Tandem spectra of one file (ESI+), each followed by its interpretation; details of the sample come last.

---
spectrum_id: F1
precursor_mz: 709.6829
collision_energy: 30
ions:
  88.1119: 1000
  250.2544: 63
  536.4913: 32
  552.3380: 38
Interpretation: Small ions: 88.1119 C5H14N+. Candidate ion formulas, none certain: C44H89N2O4+ (score 0.14, explains 60%). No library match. The spectrum may be mixed. Eluted at 18.3 min.

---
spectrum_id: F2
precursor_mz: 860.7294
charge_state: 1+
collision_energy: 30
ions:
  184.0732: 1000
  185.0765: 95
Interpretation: A weak lead: SM 44:1;O3, C49H99N2O7P, [M+H]+. What was isolated is the M+1 isotope of that ion. (p = 0.67). Eluted at 18.3 min.

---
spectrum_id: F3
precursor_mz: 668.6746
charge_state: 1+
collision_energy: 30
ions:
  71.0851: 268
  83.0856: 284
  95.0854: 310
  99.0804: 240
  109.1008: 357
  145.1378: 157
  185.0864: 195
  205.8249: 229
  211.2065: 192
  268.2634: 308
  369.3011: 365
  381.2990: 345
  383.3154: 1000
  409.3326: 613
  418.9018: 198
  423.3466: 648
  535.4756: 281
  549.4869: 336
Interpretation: Small ions: 109.1008 C8H13+, 99.0804 C6H11O+, 95.0854 C7H11+, 83.0856 C6H11+, 71.0851 C5H11+. Formula: undetermined. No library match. The spectrum may be mixed. Eluted at 18.3 min.

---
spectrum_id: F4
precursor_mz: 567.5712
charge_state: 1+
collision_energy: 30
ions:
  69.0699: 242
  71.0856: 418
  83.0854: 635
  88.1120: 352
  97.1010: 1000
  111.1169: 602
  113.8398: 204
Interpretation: Small ions: 111.1169 C8H15+, 97.1010 C7H13+, 88.1120 C5H14N+, 83.0854 C6H11+, 71.0856 C5H11+, 69.0699 C5H9+. Formula: undetermined. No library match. Eluted at 18.5 min.

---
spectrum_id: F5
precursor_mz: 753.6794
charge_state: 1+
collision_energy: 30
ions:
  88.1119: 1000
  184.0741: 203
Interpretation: Composition C46H90NO6+; not identified further. What was isolated is the M+1 isotope of that ion. (p = 0.97). Eluted at 18.5 min.

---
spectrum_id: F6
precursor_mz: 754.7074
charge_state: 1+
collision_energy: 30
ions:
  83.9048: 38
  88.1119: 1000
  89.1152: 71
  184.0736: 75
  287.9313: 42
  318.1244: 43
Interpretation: Small ions: 88.1119 C5H14N+. Candidate ion formulas, none certain: C50H92NO3+ (score 0.54, explains 56%). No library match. The spectrum may be mixed. Eluted at 18.6 min.

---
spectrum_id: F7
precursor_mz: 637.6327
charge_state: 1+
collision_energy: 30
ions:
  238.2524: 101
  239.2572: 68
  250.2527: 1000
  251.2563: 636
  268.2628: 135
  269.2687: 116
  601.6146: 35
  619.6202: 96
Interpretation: A weak lead: Cer 41:1;O2, C41H81NO3, [M+H]+. What was isolated is the M+1 isotope of that ion. (p = 0.67). Eluted at 18.6 min.

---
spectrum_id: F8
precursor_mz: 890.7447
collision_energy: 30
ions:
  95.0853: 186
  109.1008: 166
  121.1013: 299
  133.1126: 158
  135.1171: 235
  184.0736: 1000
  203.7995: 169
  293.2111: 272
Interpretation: Small ions: 135.1171 C10H15+, 121.1013 C9H13+, 109.1008 C8H13+, 95.0853 C7H11+. Formula: undetermined. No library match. Eluted at 18.7 min.

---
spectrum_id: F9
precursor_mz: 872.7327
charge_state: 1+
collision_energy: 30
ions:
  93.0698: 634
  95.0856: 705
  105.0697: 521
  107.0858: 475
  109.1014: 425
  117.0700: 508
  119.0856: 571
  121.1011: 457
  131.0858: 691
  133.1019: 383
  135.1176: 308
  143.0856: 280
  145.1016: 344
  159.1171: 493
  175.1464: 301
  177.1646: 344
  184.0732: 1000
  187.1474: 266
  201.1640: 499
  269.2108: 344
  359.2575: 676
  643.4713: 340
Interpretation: Small ions: 143.0856 C11H11+, 121.1011 C9H13+, 119.0856 C9H11+, 117.0700 C9H9+, 109.1014 C8H13+, 107.0858 C8H11+, 105.0697 C8H9+, 95.0856 C7H11+, 93.0698 C7H9+. Formula: undetermined. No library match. The spectrum may be mixed. Eluted at 18.7 min.

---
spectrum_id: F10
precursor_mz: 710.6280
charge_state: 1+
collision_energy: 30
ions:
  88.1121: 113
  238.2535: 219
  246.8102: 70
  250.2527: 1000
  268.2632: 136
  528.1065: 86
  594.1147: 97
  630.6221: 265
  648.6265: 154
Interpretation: Candidate ion formulas, none certain: C43H84NO6+ (score 0.64, explains 53%). Under C43H84NO6+: peaks explained: 648.6265 C42H82NO3+, 268.2632 C17H34NO+, 250.2527 C17H32N+, 238.2535 C16H32N+. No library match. Eluted at 18.7 min.

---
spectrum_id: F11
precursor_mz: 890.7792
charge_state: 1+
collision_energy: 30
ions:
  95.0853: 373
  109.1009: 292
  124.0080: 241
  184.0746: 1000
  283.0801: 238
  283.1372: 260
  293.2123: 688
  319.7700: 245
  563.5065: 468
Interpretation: Small ions: 109.1009 C8H13+, 95.0853 C7H11+. Formula: undetermined. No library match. Eluted at 18.7 min.

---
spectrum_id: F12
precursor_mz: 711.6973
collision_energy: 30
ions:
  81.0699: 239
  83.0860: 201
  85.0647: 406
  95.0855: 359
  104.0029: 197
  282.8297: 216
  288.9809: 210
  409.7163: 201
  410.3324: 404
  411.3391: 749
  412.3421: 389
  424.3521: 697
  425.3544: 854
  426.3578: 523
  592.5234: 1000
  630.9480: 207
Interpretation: Ion formula probably C44H91N2O4+. A better scan would help confirm this. Some main peaks are unassigned, so the spectrum may be mixed. The spectrum may be mixed. Eluted at 18.8 min.

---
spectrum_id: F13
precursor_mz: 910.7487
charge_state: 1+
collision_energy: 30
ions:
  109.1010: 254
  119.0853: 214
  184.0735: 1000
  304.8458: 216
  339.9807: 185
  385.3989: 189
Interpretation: Small ions: 119.0853 C9H11+, 109.1010 C8H13+. Formula: undetermined. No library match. Eluted at 18.8 min.

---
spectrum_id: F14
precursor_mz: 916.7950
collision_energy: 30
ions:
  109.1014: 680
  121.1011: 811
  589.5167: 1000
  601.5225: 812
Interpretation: Ion formula probably C57H106NO7+. Eluted at 19.0 min.
Annotated peaks: 589.5167 C38H69O4+; 121.1011 C9H13+; 109.1014 C8H13+

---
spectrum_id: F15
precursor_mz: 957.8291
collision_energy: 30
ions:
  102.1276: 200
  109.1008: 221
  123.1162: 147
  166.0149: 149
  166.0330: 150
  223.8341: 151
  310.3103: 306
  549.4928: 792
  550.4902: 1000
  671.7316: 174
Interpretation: Small ions: 123.1162 C9H15+, 109.1008 C8H13+, 102.1276 C6H16N+. Formula: undetermined. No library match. Eluted at 19.3 min.

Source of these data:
Organism or sample type: Caenorhabditis elegans
Acquired on: Thermo Orbitrap ID-X Tribrid
Study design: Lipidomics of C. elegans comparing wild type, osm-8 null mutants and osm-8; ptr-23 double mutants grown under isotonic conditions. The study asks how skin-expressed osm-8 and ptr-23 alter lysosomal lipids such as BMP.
Medium: NGM plates with OP50, 51 mM NaCl
Time: day 1 adult
Method: positive mode lipidomics, C18
Material: whole worms (day 1 adults)
Genotype: wild type
Data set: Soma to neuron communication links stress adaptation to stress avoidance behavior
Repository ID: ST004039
